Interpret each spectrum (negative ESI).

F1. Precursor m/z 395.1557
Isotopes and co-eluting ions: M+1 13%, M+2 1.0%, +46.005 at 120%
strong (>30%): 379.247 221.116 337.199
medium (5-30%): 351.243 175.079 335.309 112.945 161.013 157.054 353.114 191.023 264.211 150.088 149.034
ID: Ion formula probably C16H27O11-. Another ion of the same compound would help confirm this. Much of the strong signal is not assigned to this ion. Retention 27.5 min. Collision energy 35.

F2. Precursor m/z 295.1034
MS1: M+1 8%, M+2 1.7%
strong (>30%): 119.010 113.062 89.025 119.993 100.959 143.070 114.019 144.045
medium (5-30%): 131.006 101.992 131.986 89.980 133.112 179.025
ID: Not annotated. Retention 27.5 min. Collision energy 35.

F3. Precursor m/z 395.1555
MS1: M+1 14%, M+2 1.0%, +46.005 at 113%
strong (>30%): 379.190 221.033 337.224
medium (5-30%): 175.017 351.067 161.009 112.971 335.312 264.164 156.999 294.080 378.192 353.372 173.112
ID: Ion formula probably C16H27O11-. Another ion of the same compound would help confirm this. Much of the strong signal is not assigned to this ion. Retention 27.5 min. Collision energy 35.

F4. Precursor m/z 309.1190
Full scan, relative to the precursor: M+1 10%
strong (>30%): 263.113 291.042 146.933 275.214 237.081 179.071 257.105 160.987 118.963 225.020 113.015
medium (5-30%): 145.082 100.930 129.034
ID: Ion formula probably C12H21O9-. Much of the strong signal is not assigned to this ion. Retention 27.6 min. Collision energy 35.

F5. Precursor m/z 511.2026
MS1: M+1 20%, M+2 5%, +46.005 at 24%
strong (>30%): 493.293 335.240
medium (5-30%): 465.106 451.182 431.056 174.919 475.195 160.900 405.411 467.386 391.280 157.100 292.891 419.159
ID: Ion formula probably C21H35O14-. Much of the strong signal is not assigned to this ion. Retention 27.6 min. Collision energy 35.

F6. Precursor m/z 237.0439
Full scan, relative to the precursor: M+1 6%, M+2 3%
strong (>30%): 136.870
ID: Reads as inorganic or metal-containing ion. Retention 27.7 min. Collision energy 35.

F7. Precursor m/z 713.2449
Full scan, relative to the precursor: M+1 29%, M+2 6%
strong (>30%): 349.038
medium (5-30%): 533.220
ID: Formula candidates: C37H45O10S2- (64% of fragment height). Retention 27.7 min. Collision energy 35.

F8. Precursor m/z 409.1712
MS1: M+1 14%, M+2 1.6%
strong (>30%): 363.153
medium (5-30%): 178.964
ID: Composition C17H29O11-; not identified further. This scan alone may not settle the call. Much of the strong signal is not assigned to this ion. Retention 27.8 min. Collision energy 35.

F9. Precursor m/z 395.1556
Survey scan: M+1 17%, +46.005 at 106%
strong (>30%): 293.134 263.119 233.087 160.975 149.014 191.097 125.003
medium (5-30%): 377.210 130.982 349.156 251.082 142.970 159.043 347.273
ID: Ion formula probably C16H27O11-. This scan alone may not settle the call. Much of the strong signal is not assigned to this ion. Retention 27.8 min. Collision energy 35.

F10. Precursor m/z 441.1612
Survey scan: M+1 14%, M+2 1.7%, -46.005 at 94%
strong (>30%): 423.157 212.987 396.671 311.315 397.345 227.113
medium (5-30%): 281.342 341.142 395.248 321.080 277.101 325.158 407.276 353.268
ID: Ion formula probably C17H29O13-. Another ion of the same compound would help confirm this. Much of the strong signal is not assigned to this ion. Retention 27.8 min. Collision energy 35.

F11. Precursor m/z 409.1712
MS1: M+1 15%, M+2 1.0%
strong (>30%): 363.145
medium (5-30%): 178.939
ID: Composition C17H29O11-; not identified further. This scan alone may not settle the call. Much of the strong signal is not assigned to this ion. Retention 27.8 min. Collision energy 35.

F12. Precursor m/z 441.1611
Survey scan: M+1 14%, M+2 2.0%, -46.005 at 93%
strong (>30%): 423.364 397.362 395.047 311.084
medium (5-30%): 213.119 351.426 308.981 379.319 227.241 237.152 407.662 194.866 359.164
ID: Ion formula probably C17H29O13-. Another ion of the same compound would help confirm this. Much of the strong signal is not assigned to this ion. Retention 27.9 min. Collision energy 35.

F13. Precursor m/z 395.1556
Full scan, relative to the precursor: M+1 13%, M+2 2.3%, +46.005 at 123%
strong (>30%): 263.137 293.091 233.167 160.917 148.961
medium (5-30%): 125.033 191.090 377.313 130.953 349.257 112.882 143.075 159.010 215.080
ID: Ion formula probably C16H27O11-. This scan alone may not settle the call. Much of the strong signal is not assigned to this ion. Retention 27.9 min. Collision energy 35.

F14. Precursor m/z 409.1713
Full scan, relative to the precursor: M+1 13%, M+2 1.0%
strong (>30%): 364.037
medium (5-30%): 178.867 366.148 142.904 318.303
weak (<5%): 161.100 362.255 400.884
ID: Composition C17H29O11-; not identified further. This scan alone may not settle the call. Much of the strong signal is not assigned to this ion. Retention 28.1 min. Collision energy 35.

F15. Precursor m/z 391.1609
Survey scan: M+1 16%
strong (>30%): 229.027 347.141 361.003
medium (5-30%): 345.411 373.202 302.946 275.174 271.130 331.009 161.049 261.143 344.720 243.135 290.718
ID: Composition C17H27O10-; not identified further. Another ion of the same compound would help confirm this. Much of the strong signal is not assigned to this ion. Retention 28.1 min. Collision energy 35.

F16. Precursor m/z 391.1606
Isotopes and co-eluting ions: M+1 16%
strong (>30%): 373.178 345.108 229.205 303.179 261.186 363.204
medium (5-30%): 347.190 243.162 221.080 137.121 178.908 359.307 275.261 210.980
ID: Composition C17H27O10-; not identified further. Another ion of the same compound would help confirm this. Much of the strong signal is not assigned to this ion. Retention 28.1 min. Collision energy 35.

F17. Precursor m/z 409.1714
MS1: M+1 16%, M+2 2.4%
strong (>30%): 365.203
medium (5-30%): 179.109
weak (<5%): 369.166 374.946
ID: Ion formula probably C17H29O11-. This scan alone may not settle the call. Much of the strong signal is not assigned to this ion. Retention 28.3 min. Collision energy 35.

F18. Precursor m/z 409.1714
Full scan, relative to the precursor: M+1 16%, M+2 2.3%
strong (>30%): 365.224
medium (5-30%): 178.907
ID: Ion formula probably C17H29O11-. This scan alone may not settle the call. Much of the strong signal is not assigned to this ion. Retention 28.3 min. Collision energy 35.

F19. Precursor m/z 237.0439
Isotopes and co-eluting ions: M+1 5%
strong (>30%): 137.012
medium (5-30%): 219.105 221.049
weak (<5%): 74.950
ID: Formula candidates: C11H10ClN2O2- (54% of fragment height). Retention 28.4 min. Collision energy 35.

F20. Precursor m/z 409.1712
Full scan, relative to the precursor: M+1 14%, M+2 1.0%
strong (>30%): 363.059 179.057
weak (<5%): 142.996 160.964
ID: Ion formula probably C17H29O11-. Much of the strong signal is not assigned to this ion. Retention 28.4 min. Collision energy 35.

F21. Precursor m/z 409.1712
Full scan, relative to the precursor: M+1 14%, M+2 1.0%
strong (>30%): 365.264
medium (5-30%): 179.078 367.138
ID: Ion formula probably C17H29O11-. This scan alone may not settle the call. Much of the strong signal is not assigned to this ion. Retention 28.4 min. Collision energy 35.

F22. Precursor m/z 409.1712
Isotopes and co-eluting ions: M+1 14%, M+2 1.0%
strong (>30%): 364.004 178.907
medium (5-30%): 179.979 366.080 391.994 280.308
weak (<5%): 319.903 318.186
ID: Ion formula probably C17H29O11-. This scan alone may not settle the call. Much of the strong signal is not assigned to this ion. Retention 28.4 min. Collision energy 35.

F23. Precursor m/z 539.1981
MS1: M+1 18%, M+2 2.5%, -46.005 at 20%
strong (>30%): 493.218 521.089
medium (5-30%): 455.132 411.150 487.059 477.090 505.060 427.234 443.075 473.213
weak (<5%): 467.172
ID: Ion formula probably C22H35O15-. This scan alone may not settle the call. Much of the strong signal is not assigned to this ion. Retention 28.4 min. Collision energy 35.

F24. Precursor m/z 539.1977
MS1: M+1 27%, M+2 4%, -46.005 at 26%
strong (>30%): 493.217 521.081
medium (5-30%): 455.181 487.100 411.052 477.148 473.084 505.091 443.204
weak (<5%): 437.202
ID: Ion formula probably C22H35O15-. This scan alone may not settle the call. Much of the strong signal is not assigned to this ion. Retention 28.4 min. Collision energy 35.

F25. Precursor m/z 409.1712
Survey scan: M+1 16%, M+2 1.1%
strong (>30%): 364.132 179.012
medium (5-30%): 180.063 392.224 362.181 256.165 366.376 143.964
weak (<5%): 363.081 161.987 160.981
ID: Ion formula probably C17H29O11-. This scan alone may not settle the call. Much of the strong signal is not assigned to this ion. Retention 28.4 min. Collision energy 35.

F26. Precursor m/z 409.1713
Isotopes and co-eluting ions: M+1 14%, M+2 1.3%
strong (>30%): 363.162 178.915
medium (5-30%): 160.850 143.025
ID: Ion formula probably C17H29O11-. This scan alone may not settle the call. Retention 28.5 min. Collision energy 35.

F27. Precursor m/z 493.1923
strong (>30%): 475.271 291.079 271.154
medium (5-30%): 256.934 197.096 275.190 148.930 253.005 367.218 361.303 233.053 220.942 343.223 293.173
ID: Ion formula probably C21H33O13-. Another ion of the same compound would help confirm this. Much of the strong signal is not assigned to this ion. The spectrum may be mixed. Retention 28.5 min. Collision energy 35.

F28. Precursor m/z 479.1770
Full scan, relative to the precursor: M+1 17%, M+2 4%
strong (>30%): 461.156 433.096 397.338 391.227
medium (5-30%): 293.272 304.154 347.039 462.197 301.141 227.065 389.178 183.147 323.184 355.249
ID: Ion formula probably C20H31O13-. Another ion of the same compound would help confirm this. Much of the strong signal is not assigned to this ion. Retention 28.5 min. Collision energy 35.

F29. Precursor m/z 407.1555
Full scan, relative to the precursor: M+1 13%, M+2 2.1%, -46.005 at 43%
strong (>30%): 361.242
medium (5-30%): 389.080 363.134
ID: Ion formula probably C17H27O11-. This scan alone may not settle the call. Much of the strong signal is not assigned to this ion. Retention 28.6 min. Collision energy 35.

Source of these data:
Listed for the study as a whole: Petroselinum crispum, blank sample
Instrument: LTQ-FT (Thermo Fisher Scientific)
Sample: cultivar: Paramount; organism: Petroselinum crispum; treatment: greenhouse grown, 15N labeled; tissue: shoot
Dataset: LC-MS analysis of parsley
